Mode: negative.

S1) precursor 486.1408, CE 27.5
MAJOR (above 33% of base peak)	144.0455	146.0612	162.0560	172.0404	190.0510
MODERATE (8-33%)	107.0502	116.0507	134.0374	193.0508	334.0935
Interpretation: Tentative composition C24H24NO10-.
Peak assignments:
  107.0502 = C7H7O-
  116.0507 = C8H6N-
  134.0374 = C8H6O2-•
  144.0455 = C9H6NO-
  146.0612 = C9H8NO-
  162.0560 = C9H8NO2-
  172.0404 = C10H6NO2-
  190.0510 = C10H8NO3-
  193.0508 = C10H9O4-
  334.0935 = C16H16NO7- loss of C8H8O3

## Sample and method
Species named by the depositors: Zea mays
Instrument: Q Exactive
Title: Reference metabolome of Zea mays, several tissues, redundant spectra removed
